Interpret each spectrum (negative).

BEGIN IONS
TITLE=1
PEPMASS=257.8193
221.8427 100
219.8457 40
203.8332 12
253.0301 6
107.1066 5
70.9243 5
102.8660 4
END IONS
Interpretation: Likely inorganic or metal-containing ion. tR 437 s. Collision energy 77.

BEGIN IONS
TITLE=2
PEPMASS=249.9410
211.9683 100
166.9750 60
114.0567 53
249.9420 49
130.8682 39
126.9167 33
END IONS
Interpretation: Likely inorganic or metal-containing ion. tR 435 s. Collision energy 77.

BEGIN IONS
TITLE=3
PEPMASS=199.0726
155.0828 100 C7H11N2O2- loss of CO2
199.0728 75 precursor
82.0300 39 C4H4NO-
88.0404 27 C3H6NO2-
99.0564 27 C4H7N2O-
127.0518 20 C5H7N2O2- loss of C3H4O2
84.0459 9 C4H6NO-
163.8404 9
112.0407 7 C5H6NO2- loss of C3H5NO2
162.8393 7
127.0878 6 C6H11N2O- loss of C2O3
180.9442 5
72.0315 4
51.9324 4
END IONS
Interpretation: Likely 2-[[(2S)-5-oxopyrrolidine-2-carbonyl]amino]propanoic acid, CC(NC(=O)C1CCC(=O)N1)C(=O)O or a close isomer (C8H12N2O4, [M-H]-). Likely class: Carboxylic acids and derivatives. tR 436 s. Collision energy 77.
Structure candidates for C8H12N2O4 [M-H]-, most likely first: 2-[[(2S)-5-oxopyrrolidine-2-carbonyl]amino]propanoic acid, CC(NC(=O)C1CCC(=O)N1)C(=O)O: 0.72; CC(NC1=NC(C(=O)O)CC1)C(=O)O: 0.03; none of these: 0.25

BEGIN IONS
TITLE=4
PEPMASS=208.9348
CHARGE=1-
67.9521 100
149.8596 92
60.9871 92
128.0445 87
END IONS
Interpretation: Likely inorganic or metal-containing ion. tR 444 s. Collision energy 77.

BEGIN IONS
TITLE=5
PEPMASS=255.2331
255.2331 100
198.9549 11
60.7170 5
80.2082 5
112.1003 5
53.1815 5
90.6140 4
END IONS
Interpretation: The ion is C16H31O2-. A better scan would help confirm this. tR 446 s. Collision energy 77.

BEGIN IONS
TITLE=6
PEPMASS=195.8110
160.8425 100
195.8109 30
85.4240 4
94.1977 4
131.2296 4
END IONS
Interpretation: Likely inorganic or metal-containing ion. A better scan would help confirm this. tR 441 s. Collision energy 77.

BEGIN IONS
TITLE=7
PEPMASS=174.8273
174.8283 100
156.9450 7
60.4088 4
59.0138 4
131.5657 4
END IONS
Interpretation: Likely inorganic or metal-containing ion. A better scan would help confirm this. tR 441 s. Collision energy 77.

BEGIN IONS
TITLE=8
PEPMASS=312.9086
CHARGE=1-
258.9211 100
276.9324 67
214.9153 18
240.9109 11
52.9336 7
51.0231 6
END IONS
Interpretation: Probably not a sample metabolite as such: silver adduct ion, AgC8H4N3O2S-. tR 439 s. Collision energy 77.

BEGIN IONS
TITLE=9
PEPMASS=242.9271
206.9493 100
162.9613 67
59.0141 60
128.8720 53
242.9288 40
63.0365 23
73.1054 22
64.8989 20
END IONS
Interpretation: Likely inorganic or metal-containing ion. tR 435 s. Collision energy 77.

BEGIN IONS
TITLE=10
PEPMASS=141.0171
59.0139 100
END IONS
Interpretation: Probably not a sample metabolite as such: salt cluster ion, C4H6O4Na-. A better scan would help confirm this. tR 439 s. Collision energy 77.

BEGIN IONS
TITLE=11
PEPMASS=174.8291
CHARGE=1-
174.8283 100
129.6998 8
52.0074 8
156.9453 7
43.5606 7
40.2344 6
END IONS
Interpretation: Likely inorganic or metal-containing ion. A better scan would help confirm this. tR 444 s. Collision energy 77.

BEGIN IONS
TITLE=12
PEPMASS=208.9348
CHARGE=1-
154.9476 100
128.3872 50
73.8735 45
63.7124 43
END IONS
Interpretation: Likely inorganic or metal-containing ion. A better scan would help confirm this. tR 441 s. Collision energy 77.

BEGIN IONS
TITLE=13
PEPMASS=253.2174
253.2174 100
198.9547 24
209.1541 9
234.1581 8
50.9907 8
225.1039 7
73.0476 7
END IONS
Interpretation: The ion is C16H29O2-. The spectrum may be mixed. tR 442 s. Collision energy 77.

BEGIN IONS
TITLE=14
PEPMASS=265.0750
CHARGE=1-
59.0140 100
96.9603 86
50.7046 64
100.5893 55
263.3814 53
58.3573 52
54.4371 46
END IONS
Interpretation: Ion formula probably C10H17O6S-. A better scan would help confirm this. Some main peaks are unassigned, so the spectrum may be mixed. tR 436 s. Collision energy 77.

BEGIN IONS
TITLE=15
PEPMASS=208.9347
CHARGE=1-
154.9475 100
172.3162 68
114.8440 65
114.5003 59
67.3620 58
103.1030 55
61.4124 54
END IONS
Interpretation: Likely inorganic or metal-containing ion. A better scan would help confirm this. tR 437 s. Collision energy 77.

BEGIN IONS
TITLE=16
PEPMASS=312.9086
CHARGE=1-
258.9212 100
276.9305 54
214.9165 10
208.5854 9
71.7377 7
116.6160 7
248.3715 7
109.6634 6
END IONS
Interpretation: Probably not a sample metabolite as such: silver adduct ion, AgC8H4N3O2S-. tR 447 s. Collision energy 77.

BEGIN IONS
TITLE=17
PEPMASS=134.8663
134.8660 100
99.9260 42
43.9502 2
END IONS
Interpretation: Likely inorganic or metal-containing ion. A better scan would help confirm this. The spectrum may be mixed. tR 436 s. Collision energy 77.

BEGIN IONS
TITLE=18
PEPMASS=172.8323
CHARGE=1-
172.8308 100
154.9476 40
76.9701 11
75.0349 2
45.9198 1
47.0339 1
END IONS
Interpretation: Likely inorganic or metal-containing ion. tR 440 s. Collision energy 77.

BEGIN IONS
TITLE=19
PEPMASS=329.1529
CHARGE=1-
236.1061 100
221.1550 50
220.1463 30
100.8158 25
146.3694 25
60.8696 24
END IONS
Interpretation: Likely formula C17H26O4 ([M+Cl]-, ion C17H26ClO4-). tR 436 s. Collision energy 77.

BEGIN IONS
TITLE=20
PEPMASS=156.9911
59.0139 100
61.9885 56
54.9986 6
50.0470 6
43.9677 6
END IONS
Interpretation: Mass differences fit H3PO4 to 59.0139. tR 436 s. Collision energy 77.

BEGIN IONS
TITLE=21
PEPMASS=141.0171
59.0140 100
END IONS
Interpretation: Probably not a sample metabolite as such: salt cluster ion, C4H6O4Na-. A better scan would help confirm this. tR 436 s. Collision energy 77.

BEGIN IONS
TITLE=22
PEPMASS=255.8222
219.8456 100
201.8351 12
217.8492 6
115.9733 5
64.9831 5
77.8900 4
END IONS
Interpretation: Likely inorganic or metal-containing ion. A better scan would help confirm this. tR 438 s. Collision energy 77.

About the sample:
MS platform: Thermo Orbitrap Exploris 240
Run details: run type: pooled QC; material: Bacterial cells
Title: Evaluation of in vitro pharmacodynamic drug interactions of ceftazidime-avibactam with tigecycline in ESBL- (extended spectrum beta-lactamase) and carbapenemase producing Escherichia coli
